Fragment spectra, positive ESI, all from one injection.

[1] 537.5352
95.0856=1,
150.0717=1,
244.7344=1,
281.2950=23 C18H37N2+,
282.2790=100 C18H36NO+,
299.3054=13 C18H39N2O+,
324.0084=1,
434.4338=1,
515.4730=1,
537.5380=2 C34H69N2O2+ precursor
-> Likely N-[2-(hexadecanoylamino)ethyl]hexadecanamide, CCCCCCCCCCCCCCCC(=O)NCCNC(=O)CCCCCCCCCCCCCCC or a close isomer (C34H68N2O2, [M+H]+). Likely class: Fatty Acyls. Retention 14.9 min.
Chance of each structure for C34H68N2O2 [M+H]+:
- 73% N-[2-(hexadecanoylamino)ethyl]hexadecanamide, CCCCCCCCCCCCCCCC(=O)NCCNC(=O)CCCCCCCCCCCCCCC
- 4% 2-hexyl-N-[2-(2-hexyldecanoylamino)ethyl]decanamide, CCCCCCCCC(CCCCCC)C(=O)NCCNC(=O)C(CCCCCC)CCCCCCCC
- 23% none of these

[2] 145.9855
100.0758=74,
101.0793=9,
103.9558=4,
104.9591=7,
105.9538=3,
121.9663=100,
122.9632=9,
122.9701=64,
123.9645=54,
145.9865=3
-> Reads as inorganic or metal-containing ion. Retention 15.0 min.

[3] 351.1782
123.0417=8 C5H8NaO2+,
193.0839=10 C9H14NaO3+,
209.1930=5,
247.9768=6,
291.1196=10 C14H20NaO5+ (C3H8O lost),
291.1574=5 C15H24NaO4+ (C2H4O2 lost),
291.1917=5,
293.1363=28 C14H22NaO5+ (C3H6O lost),
334.0543=5,
351.1788=100 C17H28NaO6+ precursor
-> Tentative composition C17H28NaO6+. Retention 15.0 min.

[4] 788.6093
71.0860=19 C5H11+,
73.0653=4,
85.1013=9 C6H13+,
87.0442=6 C4H7O2+,
89.0599=100 C4H9O2+,
93.8666=4,
97.1009=4,
117.0908=8 C6H13O2+,
133.0863=49 C6H13O3+,
177.1134=5
-> Tentatively CCCCCCCCCCCCCCCCOCCOCCOCCOCCOCCOCCOCCOCCOCCOCCOCCOCCO or a related isomer (C40H82O13, [M+NH4]+). Likely class: Organooxygen compounds. Retention 15.1 min.
Chance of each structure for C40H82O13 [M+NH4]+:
- 38% CCCCCCCCCCCCCCCCOCCOCCOCCOCCOCCOCCOCCOCCOCCOCCOCCOCCO
- 5% CCCCCCCCC(CCCCCC)COCCOCCOCCOCCOCCOCCOCCOCCOCCOCCOCCOCCO
- 4% CCCCCCCCCCCCC(CC)COCCOCCOCCOCCOCCOCCOCCOCCOCCOCCOCCOCCO
- 53% none of these

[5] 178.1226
91.0543=38 C7H7+ (C4H9NO lost),
119.0492=71 C8H7O+ (C3H9N lost),
178.1227=100 C11H16NO+ precursor
-> Ion formula C11H16NO+; adduct and structure open. Retention 15.3 min.
Chance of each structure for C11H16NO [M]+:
- 28% trimethyl(phenacyl)azanium, C[N+](C)(C)CC(=O)c1ccccc1
- 18% (2-formylphenyl)methyl-trimethylazanium, C[N+](C)(C)Cc1ccccc1C=O
- 13% [(E)-2-(4-hydroxyphenyl)ethenyl]-trimethylazanium, C[N+](C)(C)C=Cc1ccc(O)cc1
- 5% trimethyl-(4-methylbenzoyl)azanium, Cc1ccc(C(=O)[N+](C)(C)C)cc1
- 36% none of these

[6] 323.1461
104.9020=5,
123.1167=7 C9H15+,
265.1040=11 C12H18NaO5+ (C3H6O lost),
282.2789=6,
323.1467=100 C15H24NaO6+ precursor
-> Tentative composition C15H24NaO6+. Retention 15.4 min.

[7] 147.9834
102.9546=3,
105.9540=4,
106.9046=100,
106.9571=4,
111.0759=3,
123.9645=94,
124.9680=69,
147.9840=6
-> Reads as inorganic or metal-containing ion. Retention 15.4 min.

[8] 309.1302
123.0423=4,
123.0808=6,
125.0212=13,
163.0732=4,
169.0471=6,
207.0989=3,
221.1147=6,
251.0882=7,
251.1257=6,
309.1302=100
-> Neutral losses: C6H10O4 to 163.0732. Low-mass fragments fit 123.0808 C8H11O+. Candidate ion formulas, none certain: C14H22NaO6+ (93% of fragment height). Retention 15.5 min.

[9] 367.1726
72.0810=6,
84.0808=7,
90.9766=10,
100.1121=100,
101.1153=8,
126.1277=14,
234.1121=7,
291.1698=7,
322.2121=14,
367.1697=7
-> Low-mass fragments fit 126.1277 C8H16N+, 100.1121 C6H14N+, 84.0808 C5H10N+, 72.0810 C4H10N+. Retention 15.5 min.

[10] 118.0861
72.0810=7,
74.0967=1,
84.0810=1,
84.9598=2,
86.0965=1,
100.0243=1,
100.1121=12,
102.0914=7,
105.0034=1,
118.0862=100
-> Ion formula C5H12NO2+; adduct and structure open. Retention 15.5 min.

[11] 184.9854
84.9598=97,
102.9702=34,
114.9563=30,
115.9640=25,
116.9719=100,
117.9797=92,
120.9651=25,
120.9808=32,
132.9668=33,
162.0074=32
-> Reads as inorganic or metal-containing ion. Retention 15.5 min.

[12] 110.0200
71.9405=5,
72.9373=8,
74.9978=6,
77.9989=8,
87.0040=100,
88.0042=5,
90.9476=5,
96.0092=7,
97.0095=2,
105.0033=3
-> Probably not a sample metabolite as such: magnesium adduct ion, MgC2H4N3O+. Retention 15.5 min.

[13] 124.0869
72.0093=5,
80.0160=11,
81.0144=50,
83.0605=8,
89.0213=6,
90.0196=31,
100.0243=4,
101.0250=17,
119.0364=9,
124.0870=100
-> C6H10N3+; most likely C6H9N3 as [M+H]+. No structure assigned. Retention 15.5 min.

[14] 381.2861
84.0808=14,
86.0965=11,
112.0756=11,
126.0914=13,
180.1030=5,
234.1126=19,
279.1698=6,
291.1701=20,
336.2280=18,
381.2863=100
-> Neutral losses: C2H7N to 336.2280. Low-mass fragments fit 126.0914 C7H12NO+, 112.0756 C6H10NO+, 86.0965 C5H12N+, 84.0808 C5H10N+. Commonly read as 86.0965 (leucine or isoleucine immonium), 84.0808 (lysine or pipecolate immonium), though other structures fit. Candidate ion formulas, none certain: C20H37N4O3+ (68% of fragment height). Retention 15.5 min.

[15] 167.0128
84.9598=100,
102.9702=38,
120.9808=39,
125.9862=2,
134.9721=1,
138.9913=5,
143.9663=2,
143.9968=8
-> Reads as inorganic or metal-containing ion. Retention 15.5 min.

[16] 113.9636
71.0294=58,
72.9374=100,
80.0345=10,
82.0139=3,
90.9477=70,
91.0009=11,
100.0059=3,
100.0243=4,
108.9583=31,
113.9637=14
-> Probably not a sample metabolite as such: iron adduct ion, FeC2H4NO+. Retention 15.5 min.

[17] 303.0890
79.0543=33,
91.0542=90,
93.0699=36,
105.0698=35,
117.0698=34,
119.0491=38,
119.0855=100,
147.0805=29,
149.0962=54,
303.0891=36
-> Candidate ion formulas, none certain: C13H19O6S+ (100% of fragment height); C16H16ClN2O2+ (85% of fragment height). Top candidate: [M+H]+ of C13H18O6S. Assuming C13H19O6S+: peaks explained: 149.0962 C10H13O+, 147.0805 C10H11O+, 119.0855 C9H11+, 119.0491 C8H7O+, 117.0698 C9H9+, 105.0698 C8H9+, 93.0699 C7H9+, 91.0542 C7H7+, 79.0543 C6H7+. Retention 15.6 min.

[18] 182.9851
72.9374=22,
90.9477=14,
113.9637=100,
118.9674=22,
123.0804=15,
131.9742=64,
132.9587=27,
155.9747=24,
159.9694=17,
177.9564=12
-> Reads as inorganic or metal-containing ion. Retention 15.6 min.

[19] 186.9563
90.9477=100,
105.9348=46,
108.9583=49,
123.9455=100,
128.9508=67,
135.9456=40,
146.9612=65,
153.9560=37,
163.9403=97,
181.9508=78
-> Reads as inorganic or metal-containing ion. Retention 15.6 min.

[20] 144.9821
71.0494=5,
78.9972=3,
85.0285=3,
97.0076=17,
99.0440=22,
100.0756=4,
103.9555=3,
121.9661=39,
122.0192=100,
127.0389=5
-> Reads as inorganic or metal-containing ion. This scan alone may not settle the call. Retention 15.6 min.

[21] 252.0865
87.0077=1,
103.0543=4 C8H7+,
118.0652=9 C8H8N+,
120.0807=100 C8H10N+ phenylalanine immonium,
146.0599=18 C9H8NO+,
166.0865=3,
188.0707=26 C11H10NO2+ (CH2O2 + H2O lost),
192.0653=1,
206.0812=71 C11H12NO3+ (CH2O2 lost),
252.0854=1 C12H14NO5+ precursor
-> [M+H]+ of C12H13NO5, probably n-carboxyacetyl-d-phenylalanine, O=C(O)CC(=O)NC(Cc1ccccc1)C(=O)O. Likely class: Carboxylic acids and derivatives. Retention 15.6 min.
Chance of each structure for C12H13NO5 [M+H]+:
- 75% n-carboxyacetyl-d-phenylalanine, O=C(O)CC(=O)NC(Cc1ccccc1)C(=O)O
- 25% none of these

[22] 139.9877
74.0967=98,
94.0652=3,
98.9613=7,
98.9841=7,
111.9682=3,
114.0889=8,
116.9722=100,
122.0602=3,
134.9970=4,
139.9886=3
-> Reads as inorganic or metal-containing ion. This scan alone may not settle the call. Retention 15.6 min.

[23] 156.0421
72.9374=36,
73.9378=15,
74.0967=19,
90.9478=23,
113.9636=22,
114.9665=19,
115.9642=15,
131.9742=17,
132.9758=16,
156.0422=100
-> Reads as inorganic or metal-containing ion. This scan alone may not settle the call. Retention 15.7 min.

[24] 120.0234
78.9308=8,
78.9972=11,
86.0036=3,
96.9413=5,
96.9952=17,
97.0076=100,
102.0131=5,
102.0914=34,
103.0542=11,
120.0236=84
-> Not annotated. Retention 15.7 min.

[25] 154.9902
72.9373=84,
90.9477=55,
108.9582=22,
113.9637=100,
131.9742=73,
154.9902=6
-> Reads as inorganic or metal-containing ion. Retention 15.7 min.

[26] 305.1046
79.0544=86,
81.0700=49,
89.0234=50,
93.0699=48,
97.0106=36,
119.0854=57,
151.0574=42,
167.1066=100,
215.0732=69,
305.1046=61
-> Candidate ion formulas, none certain: C13H21O6S+ (100% of fragment height). Top candidate: [M+H]+ of C13H20O6S. Assuming C13H21O6S+: fragments: 215.0732 C10H15O3S+, 167.1066 C10H15O2+, 151.0574 C9H11S+, 119.0854 C9H11+, 97.0106 C5H5S+, 93.0699 C7H9+, 89.0234 C3H5O3+, 81.0700 C6H9+, 79.0544 C6H7+. Retention 15.7 min.

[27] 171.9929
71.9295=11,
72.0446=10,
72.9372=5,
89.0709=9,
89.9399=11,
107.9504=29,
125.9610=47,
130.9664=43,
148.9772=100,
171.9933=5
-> Probably not a sample metabolite as such: iron adduct ion, FeC4H8N2O2+. Retention 15.8 min.

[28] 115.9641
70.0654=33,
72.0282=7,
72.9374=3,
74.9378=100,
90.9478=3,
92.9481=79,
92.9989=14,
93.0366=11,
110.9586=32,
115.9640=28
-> Reads as inorganic or metal-containing ion. Retention 15.8 min.

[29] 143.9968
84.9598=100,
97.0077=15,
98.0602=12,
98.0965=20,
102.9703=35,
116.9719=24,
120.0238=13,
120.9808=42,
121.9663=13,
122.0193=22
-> Reads as inorganic or metal-containing ion. This scan alone may not settle the call. Retention 15.8 min.

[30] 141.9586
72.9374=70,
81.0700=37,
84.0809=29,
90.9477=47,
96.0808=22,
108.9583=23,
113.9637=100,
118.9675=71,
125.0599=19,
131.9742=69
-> Reads as inorganic or metal-containing ion. Retention 15.8 min.

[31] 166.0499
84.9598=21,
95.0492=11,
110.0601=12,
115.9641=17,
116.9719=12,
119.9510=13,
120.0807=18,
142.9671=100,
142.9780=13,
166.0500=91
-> C8H8NO3+; most likely C8H7NO3 as [M+H]+. No structure assigned. Much of the strong signal is not assigned to this ion. Retention 15.8 min.

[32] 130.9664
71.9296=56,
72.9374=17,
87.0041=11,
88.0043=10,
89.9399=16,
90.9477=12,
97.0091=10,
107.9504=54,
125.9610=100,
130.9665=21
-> Reads as inorganic or metal-containing ion. Retention 15.8 min.

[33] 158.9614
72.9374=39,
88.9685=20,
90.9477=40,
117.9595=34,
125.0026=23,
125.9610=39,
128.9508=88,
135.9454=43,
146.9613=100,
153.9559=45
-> Reads as inorganic or metal-containing ion. Retention 15.9 min.

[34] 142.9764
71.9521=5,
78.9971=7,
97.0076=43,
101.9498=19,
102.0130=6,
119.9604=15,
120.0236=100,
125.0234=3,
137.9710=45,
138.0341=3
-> Probably not a sample metabolite as such: calcium adduct ion, CaC2H3N2O3+. Retention 15.9 min.

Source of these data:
Source: Solanum lycopersicum
MS platform: Q Exactive
Study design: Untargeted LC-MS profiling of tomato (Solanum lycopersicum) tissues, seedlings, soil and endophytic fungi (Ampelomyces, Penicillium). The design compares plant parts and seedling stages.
Run details: material: Roots; extract: methanol-water (1:1); method: Scherzo column, positive ESI, Q Exactive
Project: Tomato Endophyte Positive Mode
MassIVE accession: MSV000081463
